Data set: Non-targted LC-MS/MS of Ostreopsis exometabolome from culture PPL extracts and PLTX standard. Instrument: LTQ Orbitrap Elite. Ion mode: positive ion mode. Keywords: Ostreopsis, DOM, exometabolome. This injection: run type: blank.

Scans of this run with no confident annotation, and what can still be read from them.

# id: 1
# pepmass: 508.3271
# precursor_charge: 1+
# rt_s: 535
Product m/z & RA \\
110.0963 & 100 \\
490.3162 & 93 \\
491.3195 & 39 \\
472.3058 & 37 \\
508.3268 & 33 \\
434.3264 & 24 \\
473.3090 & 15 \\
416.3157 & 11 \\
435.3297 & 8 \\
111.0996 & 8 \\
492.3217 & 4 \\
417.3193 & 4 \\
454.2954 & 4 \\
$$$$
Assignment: Ion C28H46NO7+, likely [M+H]+ of C28H45NO7; structure open.
Peaks: 508.3268 precursor; 490.3162 C28H44NO6+ (loss of H2O); 472.3058 C28H42NO5+ (loss of 2 H2O); 454.2954 C28H40NO4+ (loss of 3 H2O); 434.3264 C26H44NO4+ (loss of C2H2O3); 416.3157 C26H42NO3+ (loss of C2H4O4); 110.0963 C7H12N+

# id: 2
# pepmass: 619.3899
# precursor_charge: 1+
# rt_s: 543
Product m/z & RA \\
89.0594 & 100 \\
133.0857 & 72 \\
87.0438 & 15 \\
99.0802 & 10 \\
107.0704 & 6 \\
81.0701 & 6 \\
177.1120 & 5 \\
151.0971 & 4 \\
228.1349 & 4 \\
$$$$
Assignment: Best ion formula, uncertain: C28H59O14+.
Peaks: 177.1120 C8H17O4+; 151.0971 C6H15O4+; 133.0857 C6H13O3+; 107.0704 C4H11O3+; 99.0802 C6H11O+; 89.0594 C4H9O2+; 87.0438 C4H7O2+; 81.0701 C6H9+

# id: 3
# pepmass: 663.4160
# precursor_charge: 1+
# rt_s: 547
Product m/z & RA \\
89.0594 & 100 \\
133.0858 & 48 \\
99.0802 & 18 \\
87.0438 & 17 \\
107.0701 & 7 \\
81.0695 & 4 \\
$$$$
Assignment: Best ion formula, uncertain: C30H63O15+.
Peaks: 133.0858 C6H13O3+; 107.0701 C4H11O3+; 99.0802 C6H11O+; 89.0594 C4H9O2+; 87.0438 C4H7O2+; 81.0695 C6H9+

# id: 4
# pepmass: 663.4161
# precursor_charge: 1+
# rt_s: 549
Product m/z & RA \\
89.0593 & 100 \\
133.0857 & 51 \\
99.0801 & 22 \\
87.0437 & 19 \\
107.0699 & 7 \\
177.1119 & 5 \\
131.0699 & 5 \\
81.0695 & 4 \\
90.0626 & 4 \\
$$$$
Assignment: Best ion formula, uncertain: C30H63O15+.
Peaks: 177.1119 C8H17O4+; 133.0857 C6H13O3+; 131.0699 C6H11O3+; 107.0699 C4H11O3+; 99.0801 C6H11O+; 89.0593 C4H9O2+; 87.0437 C4H7O2+; 81.0695 C6H9+

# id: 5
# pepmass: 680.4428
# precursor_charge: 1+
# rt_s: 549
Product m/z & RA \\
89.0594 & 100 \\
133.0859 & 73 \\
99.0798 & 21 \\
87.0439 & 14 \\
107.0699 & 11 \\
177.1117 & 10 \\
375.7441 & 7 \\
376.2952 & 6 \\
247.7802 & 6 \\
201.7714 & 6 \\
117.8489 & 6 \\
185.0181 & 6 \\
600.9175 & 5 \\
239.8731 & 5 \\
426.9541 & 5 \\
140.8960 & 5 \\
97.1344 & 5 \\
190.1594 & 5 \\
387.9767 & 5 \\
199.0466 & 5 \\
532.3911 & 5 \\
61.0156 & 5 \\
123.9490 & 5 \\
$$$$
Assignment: Tentatively OCCOCCOCCOCCOCCOCCOCCCCOCCOCCOCCOCCOCCOCCOCCO or a related isomer (C30H62O15, [M+NH4]+). This scan alone may not settle the call.
Peaks: 190.1594 C13H20N+; 177.1117 C8H17O4+; 133.0859 C6H13O3+; 107.0699 C4H11O3+; 99.0798 C6H11O+; 89.0594 C4H9O2+; 87.0439 C4H7O2+
Possible structures for C30H62O15 [M+NH4]+ (probability): CCOCCOCCOCCOCCOCCOCCOCCOCCOCCOCCOCCOCCOCCOCCO (30%); OCCOCCOCCOCCOCCOCCOCCCCOCCOCCOCCOCCOCCOCCOCCO (13%); something else (57%)

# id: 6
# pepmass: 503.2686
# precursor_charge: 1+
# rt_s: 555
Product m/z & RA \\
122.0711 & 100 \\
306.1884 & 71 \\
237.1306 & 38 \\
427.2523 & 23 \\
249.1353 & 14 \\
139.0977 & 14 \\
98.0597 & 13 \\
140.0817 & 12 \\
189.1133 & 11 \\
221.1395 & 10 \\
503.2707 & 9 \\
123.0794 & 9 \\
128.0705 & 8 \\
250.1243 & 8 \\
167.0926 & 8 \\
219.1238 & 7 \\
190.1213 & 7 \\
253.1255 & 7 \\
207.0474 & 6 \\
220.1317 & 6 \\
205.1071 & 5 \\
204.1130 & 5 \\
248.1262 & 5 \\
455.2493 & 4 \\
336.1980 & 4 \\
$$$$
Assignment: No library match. Formula candidates: C26H39N4O4S+ 0.13. Small ions: 140.0817 C6H10N3O+, 139.0977 C6H11N4+, 128.0705 C6H10NO2+, 122.0711 C6H8N3+, 98.0597 C5H8NO+.

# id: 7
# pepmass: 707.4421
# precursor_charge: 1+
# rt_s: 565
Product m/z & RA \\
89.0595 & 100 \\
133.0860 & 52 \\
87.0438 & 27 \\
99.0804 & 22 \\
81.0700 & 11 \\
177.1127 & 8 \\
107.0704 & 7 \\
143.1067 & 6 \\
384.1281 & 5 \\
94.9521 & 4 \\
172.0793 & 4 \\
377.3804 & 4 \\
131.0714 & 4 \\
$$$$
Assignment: Best ion formula, uncertain: C32H67O16+.
Peaks: 177.1127 C8H17O4+; 143.1067 C8H15O2+; 133.0860 C6H13O3+; 107.0704 C4H11O3+; 99.0804 C6H11O+; 89.0595 C4H9O2+; 87.0438 C4H7O2+; 81.0700 C6H9+
Possible structures for C32H66O16 [M+H]+ (probability): CCC(CO)(COCCOCCOCCOCCOCCOCCO)COCCOCCOCCOCCOCCOCCOCCO (in silico) (15%); something else (85%)

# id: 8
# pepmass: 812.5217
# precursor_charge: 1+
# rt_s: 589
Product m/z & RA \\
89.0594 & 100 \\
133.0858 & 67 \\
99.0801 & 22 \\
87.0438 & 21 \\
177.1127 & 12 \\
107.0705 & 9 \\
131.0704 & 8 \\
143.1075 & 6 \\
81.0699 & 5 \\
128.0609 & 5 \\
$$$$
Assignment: Ion C36H78NO18+, likely [M+NH4]+ of C36H74O18; structure open.
Peaks: 177.1127 C8H17O4+; 133.0858 C6H13O3+; 131.0704 C6H11O3+; 107.0705 C4H11O3+; 99.0801 C6H11O+; 89.0594 C4H9O2+; 87.0438 C4H7O2+; 81.0699 C6H9+
Possible structures for C36H74O18 [M+NH4]+ (probability): CCC(COCCOCCOCCOCCOCCO)(COCCOCCOCCOCCOCCO)COCCOCCOCCOCCOCCO (30%); CCC(COCCOCCOCCOCCO)(COCCOCCOCCOCCO)COCCOCCOCCOCCOCCOCCOCCO (in silico) (5%); CCC(CO)(COCCOCCOCCOCCOCCOCCOCCO)COCCOCCOCCOCCOCCOCCOCCOCCO (in silico) (4%); something else (61%)

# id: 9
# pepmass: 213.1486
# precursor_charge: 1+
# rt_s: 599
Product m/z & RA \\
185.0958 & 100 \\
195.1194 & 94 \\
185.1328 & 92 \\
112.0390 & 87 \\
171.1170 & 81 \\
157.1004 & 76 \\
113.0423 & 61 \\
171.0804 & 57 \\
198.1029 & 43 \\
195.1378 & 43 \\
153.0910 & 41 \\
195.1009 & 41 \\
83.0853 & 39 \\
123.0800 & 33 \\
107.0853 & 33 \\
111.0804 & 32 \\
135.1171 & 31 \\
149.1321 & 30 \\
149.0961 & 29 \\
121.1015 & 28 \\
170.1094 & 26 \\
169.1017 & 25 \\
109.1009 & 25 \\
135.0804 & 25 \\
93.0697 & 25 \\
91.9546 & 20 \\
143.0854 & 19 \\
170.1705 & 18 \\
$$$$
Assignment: Best ion formula, uncertain: C12H21O3+.

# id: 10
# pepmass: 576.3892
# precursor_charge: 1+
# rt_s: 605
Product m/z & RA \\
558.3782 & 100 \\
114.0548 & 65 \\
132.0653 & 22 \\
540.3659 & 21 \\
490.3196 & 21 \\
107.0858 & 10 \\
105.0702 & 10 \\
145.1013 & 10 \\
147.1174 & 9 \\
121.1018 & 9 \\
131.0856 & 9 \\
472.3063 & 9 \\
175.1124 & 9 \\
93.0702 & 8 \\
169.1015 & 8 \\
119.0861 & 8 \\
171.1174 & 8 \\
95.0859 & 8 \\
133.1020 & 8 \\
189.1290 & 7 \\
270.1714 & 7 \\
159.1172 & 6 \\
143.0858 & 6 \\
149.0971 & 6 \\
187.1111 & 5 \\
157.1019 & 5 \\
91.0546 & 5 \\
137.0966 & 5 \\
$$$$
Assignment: Ion C33H54NO7+, likely [M+H]+ of C33H53NO7; structure open.
Peaks: 558.3782 C33H52NO6+ (loss of H2O); 540.3659 C33H50NO5+ (loss of 2 H2O); 472.3063 C28H42NO5+; 187.1111 C13H15O+; 169.1015 C13H13+; 159.1172 C12H15+; 147.1174 C11H15+; 145.1013 C11H13+; 143.0858 C11H11+; 137.0966 C9H13O+; 132.0653 C5H10NO3+; 131.0856 C10H11+; 121.1018 C9H13+; 119.0861 C9H11+; 114.0548 C5H8NO2+; 107.0858 C8H11+; 105.0702 C8H9+; 95.0859 C7H11+; 93.0702 C7H9+; 91.0546 C7H7+

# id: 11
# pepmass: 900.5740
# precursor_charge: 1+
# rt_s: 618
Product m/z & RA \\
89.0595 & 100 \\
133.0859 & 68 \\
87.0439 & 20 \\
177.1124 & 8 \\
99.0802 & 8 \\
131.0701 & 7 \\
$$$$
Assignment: Best ion formula, uncertain: C40H86NO20+.
Peaks: 177.1124 C8H17O4+; 133.0859 C6H13O3+; 131.0701 C6H11O3+; 99.0802 C6H11O+; 89.0595 C4H9O2+; 87.0439 C4H7O2+

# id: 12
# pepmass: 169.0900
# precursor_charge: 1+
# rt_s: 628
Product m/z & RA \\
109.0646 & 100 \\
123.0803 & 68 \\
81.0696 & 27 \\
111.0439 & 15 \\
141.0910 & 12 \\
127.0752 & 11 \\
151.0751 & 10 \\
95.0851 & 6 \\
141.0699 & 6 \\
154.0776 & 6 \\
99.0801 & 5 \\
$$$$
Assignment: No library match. No confident formula. Small ions: 141.0699 C11H9+, 95.0851 C7H11+.

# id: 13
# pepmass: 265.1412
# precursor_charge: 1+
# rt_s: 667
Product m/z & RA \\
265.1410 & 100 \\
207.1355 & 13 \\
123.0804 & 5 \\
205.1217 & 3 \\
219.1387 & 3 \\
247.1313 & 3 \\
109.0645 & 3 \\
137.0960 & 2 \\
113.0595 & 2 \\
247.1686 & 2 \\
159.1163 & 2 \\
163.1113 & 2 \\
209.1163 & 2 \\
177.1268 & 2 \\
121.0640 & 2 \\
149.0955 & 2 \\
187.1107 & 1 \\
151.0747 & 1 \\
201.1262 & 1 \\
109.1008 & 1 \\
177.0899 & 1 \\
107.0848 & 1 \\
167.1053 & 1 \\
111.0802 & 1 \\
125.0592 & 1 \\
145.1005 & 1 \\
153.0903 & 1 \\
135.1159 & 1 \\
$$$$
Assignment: Ion C13H22NaO4+, likely [M+Na]+ of C13H22O4; structure open. This scan alone may not settle the call.
Peaks: 265.1410 precursor; 209.1163 C12H17O3+ (loss of CH5NaO); 207.1355 C11H20NaO2+ (loss of C2H2O2); 205.1217 C13H17O2+ (loss of H5NaO2); 187.1107 C13H15O+ (loss of H7NaO3); 177.1268 C12H17O+ (loss of CH5NaO3); 177.0899 C11H13O2+ (loss of C2H9NaO2); 167.1053 C10H15O2+ (loss of C3H7NaO2); 163.1113 C11H15O+; 159.1163 C12H15+; 153.0903 C9H13O2+; 151.0747 C9H11O2+; 149.0955 C10H13O+; 145.1005 C11H13+; 137.0960 C9H13O+; 135.1159 C10H15+; 125.0592 C7H9O2+; 123.0804 C8H11O+; 121.0640 C8H9O+; 113.0595 C6H9O2+; 111.0802 C7H11O+; 109.1008 C8H13+; 109.0645 C7H9O+; 107.0848 C8H11+

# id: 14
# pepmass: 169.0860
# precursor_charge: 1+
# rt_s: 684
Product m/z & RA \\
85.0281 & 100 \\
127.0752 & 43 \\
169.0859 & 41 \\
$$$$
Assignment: Ion formula C9H13O3+; adduct and structure open. This scan alone may not settle the call.
Peaks: 169.0859 precursor; 127.0752 C7H11O2+ (loss of C2H2O); 85.0281 C4H5O2+ (loss of C5H8O)

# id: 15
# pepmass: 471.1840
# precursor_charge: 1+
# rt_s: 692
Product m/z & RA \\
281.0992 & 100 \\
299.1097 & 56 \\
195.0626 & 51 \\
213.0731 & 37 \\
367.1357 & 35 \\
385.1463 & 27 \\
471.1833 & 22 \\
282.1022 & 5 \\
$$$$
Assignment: [M+Na]+ of C20H32O11, probably CC(O)CC(=O)OC(C)CC(=O)OC(C)CC(=O)OC(C)CC(=O)OC(C)CC(=O)O.
Peaks: 471.1833 precursor; 385.1463 C16H26NaO9+ (loss of C4H6O2); 367.1357 C16H24NaO8+; 299.1097 C12H20NaO7+; 281.0992 C12H18NaO6+; 213.0731 C8H14NaO5+; 195.0626 C8H12NaO4+
Possible structures for C20H32O11 [M+Na]+ (probability): CC(O)CC(=O)OC(C)CC(=O)OC(C)CC(=O)OC(C)CC(=O)OC(C)CC(=O)O (78%); something else (22%)
